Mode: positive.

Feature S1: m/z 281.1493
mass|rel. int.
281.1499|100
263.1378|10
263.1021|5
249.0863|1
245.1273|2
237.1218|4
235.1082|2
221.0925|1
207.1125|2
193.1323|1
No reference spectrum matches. No formula scored well. Neutral losses: H2O to 263.1378, 2 H2O to 245.1273. Retention 1.9 min.

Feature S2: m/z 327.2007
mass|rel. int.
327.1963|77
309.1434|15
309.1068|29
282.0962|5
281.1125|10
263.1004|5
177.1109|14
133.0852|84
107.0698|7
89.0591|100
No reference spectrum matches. Formula candidates: C14H31O8+ (score 0.33, explains 39%). Small ions: 133.0852 C6H13O3+, 107.0698 C4H11O3+, 89.0591 C4H9O2+. Commonly read as 133.0852 (polyethylene glycol unit), 89.0591 (polyethylene glycol unit), though other structures fit. Retention 2.0 min.

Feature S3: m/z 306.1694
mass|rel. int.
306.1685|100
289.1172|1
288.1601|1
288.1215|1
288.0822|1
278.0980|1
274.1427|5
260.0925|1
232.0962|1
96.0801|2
Tentative composition C17H24NO4+. Estimated probability 0.70. Retention 2.0 min.
Peaks:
  96.0801: C6H10N+
  232.0962: C13H14NO3+ (loss of C4H10O)
  274.1427: C16H20NO3+ (loss of CH4O)
  306.1685: C17H24NO4+ precursor

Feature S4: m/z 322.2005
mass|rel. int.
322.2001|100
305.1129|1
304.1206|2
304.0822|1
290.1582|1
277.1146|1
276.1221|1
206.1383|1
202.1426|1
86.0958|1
Tentative composition C18H28NO4+. This scan alone may not settle the call. Retention 2.0 min.

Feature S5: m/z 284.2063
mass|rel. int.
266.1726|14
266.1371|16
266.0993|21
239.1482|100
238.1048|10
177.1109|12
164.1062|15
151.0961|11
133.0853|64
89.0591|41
Ion C12H30NO6+, likely [M+NH4]+ of C12H26O6; structure open. Estimated probability 0.89. Retention 2.1 min.
Peaks:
  89.0591: C4H9O2+ (loss of C8H21NO4)
  133.0853: C6H13O3+ (loss of C6H17NO3)
  151.0961: C6H15O4+ (loss of C6H15NO2)
  239.1482: C10H23O6+ (loss of C2H7N)
Possible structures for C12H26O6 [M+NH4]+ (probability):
  3,6,9,12,15-Pentaoxaheptadecan-1-ol, CCOCCOCCOCCOCCOCCO: 41%
  something else: 59%

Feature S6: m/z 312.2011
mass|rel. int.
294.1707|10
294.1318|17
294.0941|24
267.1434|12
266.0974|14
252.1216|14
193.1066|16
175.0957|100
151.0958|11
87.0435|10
Tentative composition C13H30NO7+. Retention 2.1 min.

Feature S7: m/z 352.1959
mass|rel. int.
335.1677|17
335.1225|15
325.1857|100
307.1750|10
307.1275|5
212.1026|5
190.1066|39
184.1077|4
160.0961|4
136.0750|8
Ion formula C15H30NO8+; adduct and structure open. This scan alone may not settle the call. Retention 2.1 min.

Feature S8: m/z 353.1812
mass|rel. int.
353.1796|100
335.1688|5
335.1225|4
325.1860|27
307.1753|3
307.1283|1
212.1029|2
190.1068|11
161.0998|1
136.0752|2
Tentative composition C16H25N4O5+. Estimated probability 0.53. Retention 2.1 min.
Peaks:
  136.0752: C8H10NO+
  190.1068: C8H16NO4+ (loss of C8H9N3O)
  307.1283: C15H19N2O5+ (loss of CH6N2)
  307.1753: C15H23N4O3+ (loss of CH2O2)
  325.1860: C15H25N4O4+ (loss of CO)
  335.1688: C16H23N4O4+ (loss of H2O)
  353.1796: C16H25N4O5+ precursor

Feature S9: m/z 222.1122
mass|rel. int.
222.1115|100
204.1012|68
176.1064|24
Ion C12H16NO3+, likely [M+H]+ of C12H15NO3; structure open. Estimated probability 0.90. Retention 2.1 min.
Peaks:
  176.1064: C11H14NO+ (loss of CH2O2)
  204.1012: C12H14NO2+ (loss of H2O)
  222.1115: C12H16NO3+ precursor

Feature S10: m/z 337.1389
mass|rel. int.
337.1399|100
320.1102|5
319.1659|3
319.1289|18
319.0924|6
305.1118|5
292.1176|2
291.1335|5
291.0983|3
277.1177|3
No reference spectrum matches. No formula scored well. Neutral losses: NH3 to 320.1102, CH4O to 305.1118, CH2O2 to 291.1335, C2H4O2 to 277.1177. Retention 2.2 min.

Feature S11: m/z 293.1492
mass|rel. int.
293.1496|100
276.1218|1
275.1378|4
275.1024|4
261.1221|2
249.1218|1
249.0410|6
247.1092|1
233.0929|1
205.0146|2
Tentative composition C15H21N2O4+. This scan alone may not settle the call. Retention 2.2 min.

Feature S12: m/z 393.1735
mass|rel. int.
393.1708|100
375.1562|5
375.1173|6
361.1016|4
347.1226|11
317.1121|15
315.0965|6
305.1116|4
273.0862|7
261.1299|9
Tentative composition C15H30NaO10+. This scan alone may not settle the call. Retention 2.3 min.

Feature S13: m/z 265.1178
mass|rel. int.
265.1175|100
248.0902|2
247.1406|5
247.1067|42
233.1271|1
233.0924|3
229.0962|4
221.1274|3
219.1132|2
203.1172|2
Ion C13H17N2O4+, likely [M+H]+ of C13H16N2O4; structure open. Estimated probability 0.73. Retention 2.4 min.
Peaks:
  203.1172: C12H15N2O+ (loss of CH2O3)
  221.1274: C12H17N2O2+ (loss of CO2)
  229.0962: C13H13N2O2+ (loss of 2 H2O)
  247.1067: C13H15N2O3+ (loss of H2O)
  248.0902: C13H14NO4+ (loss of NH3)
  265.1175: C13H17N2O4+ precursor

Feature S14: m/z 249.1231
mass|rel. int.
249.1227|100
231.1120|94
Ion C13H17N2O3+, likely [M+H]+ of C13H16N2O3; structure open. Estimated probability 0.87. Retention 2.4 min.
Peaks:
  231.1120: C13H15N2O2+ (loss of H2O)
  249.1227: C13H17N2O3+ precursor
Possible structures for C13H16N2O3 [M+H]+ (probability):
  COc1ccc(C(O)c2nccn2C)cc1OC: 15%
  (2,4-dimethoxyphenyl)-(1-methylimidazol-2-yl)methanol, COc1ccc(C(O)c2nccn2C)c(OC)c1: 4%
  COc1cccc(C(O)c2nccn2C)c1OC: 3%
  something else: 78%

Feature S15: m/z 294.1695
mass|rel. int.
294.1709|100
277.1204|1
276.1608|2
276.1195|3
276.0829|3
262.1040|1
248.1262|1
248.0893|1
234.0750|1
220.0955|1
Likely metal adduct ion. This scan alone may not settle the call. Estimated probability 0.70. Retention 2.4 min.

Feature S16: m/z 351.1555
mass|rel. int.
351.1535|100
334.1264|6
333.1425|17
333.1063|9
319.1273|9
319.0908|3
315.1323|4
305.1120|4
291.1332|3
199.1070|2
Tentative composition C17H23N2O6+. Estimated probability 0.75. Retention 2.4 min.
Peaks:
  199.1070: C9H15N2O3+ (loss of C8H8O3)
  291.1332: C15H19N2O4+ (loss of C2H4O2)
  305.1120: C15H17N2O5+ (loss of C2H6O)
  315.1323: C17H19N2O4+ (loss of 2 H2O)
  319.1273: C16H19N2O5+ (loss of CH4O)
  333.1425: C17H21N2O5+ (loss of H2O)
  334.1264: C17H20NO6+ (loss of NH3)
  351.1535: C17H23N2O6+ precursor

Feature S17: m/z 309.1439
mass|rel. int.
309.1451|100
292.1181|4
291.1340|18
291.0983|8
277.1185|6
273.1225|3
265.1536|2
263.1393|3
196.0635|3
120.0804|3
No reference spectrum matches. No formula scored well. Neutral losses: 2 H2O to 273.1225, CO2 to 265.1536. Small ions: 120.0804 C8H10N+. Retention 2.4 min.

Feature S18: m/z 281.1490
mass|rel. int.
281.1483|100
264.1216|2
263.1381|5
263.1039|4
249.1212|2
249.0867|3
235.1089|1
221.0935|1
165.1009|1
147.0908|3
Tentative composition C14H21N2O4+. Estimated probability 0.78. Retention 2.5 min.
Peaks:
  147.0908: C9H11N2+ (loss of C5H10O4)
  165.1009: C9H13N2O+ (loss of C5H8O3)
  249.1212: C13H17N2O3+ (loss of CH4O)
  263.1381: C14H19N2O3+ (loss of H2O)
  264.1216: C14H18NO4+ (loss of NH3)
  281.1483: C14H21N2O4+ precursor

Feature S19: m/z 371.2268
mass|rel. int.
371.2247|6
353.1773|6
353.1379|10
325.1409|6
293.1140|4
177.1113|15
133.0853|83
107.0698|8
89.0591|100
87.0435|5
[M+H]+ of C16H34O9; best candidate, uncertain: Octaethylene glycol, OCCOCCOCCOCCOCCOCCOCCOCCO. Estimated probability 0.55. Retention 2.5 min.
Peaks:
  87.0435: C4H7O2+
  89.0591: C4H9O2+
  107.0698: C4H11O3+
  133.0853: C6H13O3+
  177.1113: C8H17O4+ (loss of C8H18O5)
  371.2247: C16H35O9+ precursor
Possible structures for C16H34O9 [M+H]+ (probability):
  Octaethylene glycol, OCCOCCOCCOCCOCCOCCOCCOCCO: 55%
  something else: 45%

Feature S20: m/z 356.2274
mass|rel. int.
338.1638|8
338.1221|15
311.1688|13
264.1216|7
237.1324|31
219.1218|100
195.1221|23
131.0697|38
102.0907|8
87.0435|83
Ion C15H34NO8+, likely [M+NH4]+ of C15H30O8; structure open. Estimated probability 0.77. Retention 2.5 min.
Peaks:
  87.0435: C4H7O2+
  131.0697: C6H11O3+
  195.1221: C8H19O5+ (loss of C7H15NO3)
  237.1324: C10H21O6+ (loss of C5H13NO2)
  311.1688: C13H27O8+ (loss of C2H7N)
Possible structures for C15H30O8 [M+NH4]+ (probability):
  COCCOCCOCCOCCOCCOCCC(=O)OC: 16%
  something else: 84%

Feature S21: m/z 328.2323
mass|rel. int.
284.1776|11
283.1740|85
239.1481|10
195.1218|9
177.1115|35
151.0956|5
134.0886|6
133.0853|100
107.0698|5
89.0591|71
[M+NH4]+ of C14H30O7; best candidate, uncertain: CCOCCOCCOCCOCCOCCOCCO. Estimated probability 0.61. Retention 2.6 min.
Peaks:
  89.0591: C4H9O2+
  107.0698: C4H11O3+
  133.0853: C6H13O3+ (loss of C8H21NO4)
  151.0956: C6H15O4+ (loss of C8H19NO3)
  177.1115: C8H17O4+ (loss of C6H17NO3)
  195.1218: C8H19O5+ (loss of C6H15NO2)
  239.1481: C10H23O6+ (loss of C4H11NO)
  283.1740: C12H27O7+ (loss of C2H7N)
Possible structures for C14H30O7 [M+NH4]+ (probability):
  CCOCCOCCOCCOCCOCCOCCO: 61%
  something else: 39%

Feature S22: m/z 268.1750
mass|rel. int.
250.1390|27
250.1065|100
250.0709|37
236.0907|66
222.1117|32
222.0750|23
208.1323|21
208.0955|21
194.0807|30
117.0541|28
Ion formula C11H26NO6+; adduct and structure open. This scan alone may not settle the call. Retention 2.6 min.

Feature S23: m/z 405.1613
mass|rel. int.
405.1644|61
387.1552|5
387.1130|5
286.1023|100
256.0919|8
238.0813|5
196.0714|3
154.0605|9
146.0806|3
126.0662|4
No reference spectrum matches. Formula candidates: C15H25N4O9+ (score 0.34, explains 76%). Small ions: 154.0605 C6H8N3O2+. Retention 2.6 min.

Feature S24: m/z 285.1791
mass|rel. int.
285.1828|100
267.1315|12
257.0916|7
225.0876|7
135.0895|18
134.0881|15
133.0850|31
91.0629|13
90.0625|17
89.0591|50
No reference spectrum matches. No formula scored well. Small ions: 133.0850 C6H13O3+, 89.0591 C4H9O2+. Commonly read as 133.0850 (polyethylene glycol unit), 89.0591 (polyethylene glycol unit), though other structures fit. Retention 2.6 min.

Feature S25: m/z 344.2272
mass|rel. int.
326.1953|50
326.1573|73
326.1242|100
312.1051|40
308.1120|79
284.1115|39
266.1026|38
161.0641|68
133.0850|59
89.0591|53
Tentative composition C14H34NO8+. This scan alone may not settle the call. Retention 2.6 min.

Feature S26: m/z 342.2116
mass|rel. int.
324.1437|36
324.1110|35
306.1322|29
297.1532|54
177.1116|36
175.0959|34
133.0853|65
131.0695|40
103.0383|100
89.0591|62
Tentatively CCOC(=O)COCCOCCOCCOCCOCCO or a related isomer (C14H28O8, [M+NH4]+). Estimated probability 0.50. Retention 2.7 min.
Peaks:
  89.0591: C4H9O2+
  103.0383: C4H7O3+
  131.0695: C6H11O3+
  133.0853: C6H13O3+
  175.0959: C8H15O4+ (loss of C6H17NO4)
  177.1116: C8H17O4+ (loss of C6H15NO4)
  297.1532: C12H25O8+ (loss of C2H7N)
Possible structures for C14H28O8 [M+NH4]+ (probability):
  CCOC(=O)COCCOCCOCCOCCOCCO: 42%
  something else: 58%

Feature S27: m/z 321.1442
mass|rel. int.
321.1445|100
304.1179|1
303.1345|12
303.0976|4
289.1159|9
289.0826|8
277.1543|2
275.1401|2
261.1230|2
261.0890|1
Tentative composition C16H21N2O5+. This ion alone may not settle the call. Retention 2.7 min.

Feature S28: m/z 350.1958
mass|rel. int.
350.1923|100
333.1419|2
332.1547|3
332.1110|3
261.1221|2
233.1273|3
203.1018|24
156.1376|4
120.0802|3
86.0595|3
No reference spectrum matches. No formula scored well. Small ions: 156.1376 C9H18NO+, 120.0802 C8H10N+, 86.0595 C4H8NO+. Retention 2.7 min.

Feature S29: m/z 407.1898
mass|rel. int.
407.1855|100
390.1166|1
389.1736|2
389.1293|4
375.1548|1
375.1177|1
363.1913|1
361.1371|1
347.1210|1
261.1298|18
Tentative composition C16H32NaO10+. This scan alone may not settle the call. Estimated probability 0.65. Retention 2.7 min.
Peaks:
  261.1298: C10H22NaO6+ (loss of C6H10O4)
  407.1855: C16H32NaO10+ precursor

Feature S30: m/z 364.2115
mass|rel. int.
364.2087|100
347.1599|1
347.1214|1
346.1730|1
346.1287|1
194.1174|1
Ion formula C20H30NO5+; adduct and structure open. This scan alone may not settle the call. Retention 2.8 min.

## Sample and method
Source given for the study: environmental samples
Acquired on: LTQ Orbitrap Elite
Sample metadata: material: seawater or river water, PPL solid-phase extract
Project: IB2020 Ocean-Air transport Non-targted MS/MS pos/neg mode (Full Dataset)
